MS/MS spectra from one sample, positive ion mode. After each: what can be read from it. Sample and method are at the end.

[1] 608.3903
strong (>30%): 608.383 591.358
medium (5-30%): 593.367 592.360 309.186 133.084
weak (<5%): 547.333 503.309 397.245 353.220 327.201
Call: [M+NH4]+ of C26H54O14, probably HO-PEG13-OH, OCCOCCOCCOCCOCCOCCOCCOCCOCCOCCOCCOCCOCCO. It comes off at 8.5 min.
Candidates for C26H54O14 [M+NH4]+, with the chance of each: HO-PEG13-OH, OCCOCCOCCOCCOCCOCCOCCOCCOCCOCCOCCOCCOCCO: 0.75 | not listed: 0.25
Annotated peaks: 133.084 C6H13O3+ | 309.186 C21H25O2+ | 547.333 C24H51O13+ loss of C2H7NO | 591.358 C26H55O14+ loss of NH3 | 608.383 C26H58NO14+ precursor

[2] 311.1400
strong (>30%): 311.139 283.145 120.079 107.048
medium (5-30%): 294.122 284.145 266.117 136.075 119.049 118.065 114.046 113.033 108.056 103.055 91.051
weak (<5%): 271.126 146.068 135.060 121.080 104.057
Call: Likely cyclo(L-Tyr-Phe), O=C1NC(Cc2ccc(O)cc2)C(=O)NC1Cc1ccccc1 or a close isomer (C18H18N2O3, [M+H]+). Likely class: Carboxylic acids and derivatives. It comes off at 8.8 min.
Candidates for C18H18N2O3 [M+H]+, with the chance of each: cyclo(L-Tyr-Phe), O=C1NC(Cc2ccc(O)cc2)C(=O)NC1Cc1ccccc1: 0.71 | not listed: 0.29
Annotated peaks: 91.051 C2H7N2O2+ | 103.055 C8H7+ | 107.048 C7H7O+ | 113.033 C4H5N2O2+ | 118.065 C8H8N+ | 119.049 C8H7O+ | 120.079 C8H10N+ | 136.075 C8H10NO+ | 266.117 C17H16NO2+ loss of CH3NO | 311.139 C18H19N2O3+ precursor

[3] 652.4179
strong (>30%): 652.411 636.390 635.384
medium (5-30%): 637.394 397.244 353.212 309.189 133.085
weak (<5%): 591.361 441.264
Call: [M+NH4]+ of C28H58O15, probably HO-PEG14-OH, OCCOCCOCCOCCOCCOCCOCCOCCOCCOCCOCCOCCOCCOCCO. Likely class: Organooxygen compounds. It comes off at 8.8 min.
Candidates for C28H58O15 [M+NH4]+, with the chance of each: HO-PEG14-OH, OCCOCCOCCOCCOCCOCCOCCOCCOCCOCCOCCOCCOCCOCCO: 0.78 | not listed: 0.22
Annotated peaks: 133.085 C6H13O3+ | 309.189 C14H29O7+ | 591.361 C26H55O14+ loss of C2H7NO | 635.384 C28H59O15+ loss of NH3 | 652.411 C28H62NO15+ precursor

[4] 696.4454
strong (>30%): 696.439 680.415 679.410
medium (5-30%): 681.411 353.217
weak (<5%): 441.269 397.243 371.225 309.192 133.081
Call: [M+NH4]+ of C30H62O16; best candidate, uncertain: HO-PEG15-OH, OCCOCCOCCOCCOCCOCCOCCOCCOCCOCCOCCOCCOCCOCCOCCO. It comes off at 9.1 min.
Candidates for C30H62O16 [M+NH4]+, with the chance of each: HO-PEG15-OH, OCCOCCOCCOCCOCCOCCOCCOCCOCCOCCOCCOCCOCCOCCOCCO: 0.56 | not listed: 0.44
Annotated peaks: 353.217 C16H33O8+ | 679.410 C30H63O16+ loss of NH3 | 696.439 C30H66NO16+ precursor

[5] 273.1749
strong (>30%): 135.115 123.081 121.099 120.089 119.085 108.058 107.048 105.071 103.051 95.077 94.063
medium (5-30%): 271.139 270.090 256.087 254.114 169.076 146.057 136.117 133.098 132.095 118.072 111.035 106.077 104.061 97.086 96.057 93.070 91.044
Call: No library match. No formula scored well. Low-mass fragments fit 93.070 C7H9+. It comes off at 9.2 min.

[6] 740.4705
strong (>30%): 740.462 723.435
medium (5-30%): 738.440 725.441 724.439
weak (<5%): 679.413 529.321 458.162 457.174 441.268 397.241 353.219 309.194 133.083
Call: Tentatively HO-PEG16-OH, OCCOCCOCCOCCOCCOCCOCCOCCOCCOCCOCCOCCOCCOCCOCCOCCO or a related isomer (C32H66O17, [M+NH4]+). It comes off at 9.3 min.
Candidates for C32H66O17 [M+NH4]+, with the chance of each: HO-PEG16-OH, OCCOCCOCCOCCOCCOCCOCCOCCOCCOCCOCCOCCOCCOCCOCCOCCO: 0.50 | not listed: 0.50
Annotated peaks: 397.241 C18H37O9+ | 679.413 C30H63O16+ loss of C2H7NO | 723.435 C32H67O17+ loss of NH3 | 740.462 C32H70NO17+ precursor

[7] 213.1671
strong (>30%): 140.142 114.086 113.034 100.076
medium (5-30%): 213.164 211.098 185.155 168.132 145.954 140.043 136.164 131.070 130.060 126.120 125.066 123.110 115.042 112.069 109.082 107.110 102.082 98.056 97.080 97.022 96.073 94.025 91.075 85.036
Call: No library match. No formula scored well. It comes off at 9.3 min.

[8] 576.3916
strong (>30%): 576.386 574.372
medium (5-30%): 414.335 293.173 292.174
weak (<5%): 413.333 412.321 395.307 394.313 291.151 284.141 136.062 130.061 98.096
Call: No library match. No formula scored well. Losses from the precursor: C6H10O5 to 414.335. Low-mass fragments fit 98.096 C6H12N+. It comes off at 9.3 min.

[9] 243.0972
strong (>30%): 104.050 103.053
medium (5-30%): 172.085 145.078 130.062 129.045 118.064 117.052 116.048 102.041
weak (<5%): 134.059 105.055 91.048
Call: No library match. Candidate ion formulas, none certain: C10H15N2O5+ (81% of fragment height). It comes off at 9.8 min.

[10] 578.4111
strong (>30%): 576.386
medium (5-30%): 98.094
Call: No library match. Candidate ion formulas, none certain: C33H56NO7+ (83% of fragment height). It comes off at 9.8 min.

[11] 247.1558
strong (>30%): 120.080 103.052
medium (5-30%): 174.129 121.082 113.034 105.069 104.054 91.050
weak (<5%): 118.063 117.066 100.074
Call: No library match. Candidate ion formulas, none certain: C13H19N4O+ (56% of fragment height). It comes off at 10.1 min.

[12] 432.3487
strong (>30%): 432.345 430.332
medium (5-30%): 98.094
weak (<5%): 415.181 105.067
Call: Tentative composition C27H46NO3+. This ion alone may not settle the call. It comes off at 10.3 min.

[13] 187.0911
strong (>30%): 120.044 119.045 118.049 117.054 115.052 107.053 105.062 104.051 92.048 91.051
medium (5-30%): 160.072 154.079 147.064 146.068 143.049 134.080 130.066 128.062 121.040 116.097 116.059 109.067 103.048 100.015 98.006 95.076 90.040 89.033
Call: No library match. No formula scored well. Low-mass fragments fit 134.080 C5H12NO3+. It comes off at 10.4 min.

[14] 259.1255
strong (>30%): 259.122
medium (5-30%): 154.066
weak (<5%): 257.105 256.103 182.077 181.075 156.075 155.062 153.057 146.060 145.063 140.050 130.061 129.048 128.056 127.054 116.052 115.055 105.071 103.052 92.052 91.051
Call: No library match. No formula scored well. Losses from the precursor: C6H6 to 181.075. Low-mass fragments fit 127.054 C10H7+. It comes off at 10.6 min.

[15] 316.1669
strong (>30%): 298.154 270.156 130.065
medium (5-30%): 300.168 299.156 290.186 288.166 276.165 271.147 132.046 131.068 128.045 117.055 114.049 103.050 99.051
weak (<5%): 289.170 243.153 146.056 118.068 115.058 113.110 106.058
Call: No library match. No formula scored well. Losses from the precursor: H2O to 298.154. Low-mass fragments fit 130.065 C9H8N+. It comes off at 10.7 min.

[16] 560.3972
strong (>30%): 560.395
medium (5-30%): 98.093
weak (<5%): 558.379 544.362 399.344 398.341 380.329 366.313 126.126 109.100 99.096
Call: Tentative composition C33H54NO6+. It comes off at 10.7 min.

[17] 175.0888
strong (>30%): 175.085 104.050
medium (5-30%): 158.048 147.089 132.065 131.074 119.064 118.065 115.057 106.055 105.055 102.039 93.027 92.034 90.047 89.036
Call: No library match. No formula scored well. It comes off at 10.8 min.

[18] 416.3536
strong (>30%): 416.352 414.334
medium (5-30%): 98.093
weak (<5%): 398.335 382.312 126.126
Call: Composition C27H46NO2+; not identified further. It comes off at 11.0 min.

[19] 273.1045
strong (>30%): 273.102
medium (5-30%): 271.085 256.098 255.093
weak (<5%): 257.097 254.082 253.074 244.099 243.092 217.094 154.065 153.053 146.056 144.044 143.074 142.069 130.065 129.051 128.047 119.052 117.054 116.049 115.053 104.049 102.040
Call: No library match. Candidate ion formulas, none certain: C18H13N2O+ (74% of fragment height); C15H14FN2O2+ (77% of fragment height). If right, neutral C18H12N2O, [M+H]+. Under C18H13N2O+: assigned ions: 255.093 C18H11N2+, 243.092 C17H11N2+, 154.065 C11H8N+, 144.044 C9H6NO+, 130.065 C9H8N+, 128.047 C9H6N+, 116.049 C8H6N+, 115.053 C9H7+, 104.049 C7H6N+. Losses from the precursor: H2O to 255.093, CH2O to 243.092. It comes off at 11.1 min.

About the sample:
Acquired on: micrOTOF-Q II
Preparation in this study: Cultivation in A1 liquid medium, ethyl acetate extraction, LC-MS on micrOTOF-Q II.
Study design: Marine bacteria isolated from Brazilian waters were grown in A1 liquid medium and extracted with ethyl acetate. The design compares different isolates against a medium-only control.
Method: micrOTOF-Q II
Medium: A1 liquid medium
Extract: ethyl acetate
Run type: medium control
Material: bacterial culture extract
Study: Marine Bacteria from Sao / Brazil
Keywords: Marine, Bacteria
Accession: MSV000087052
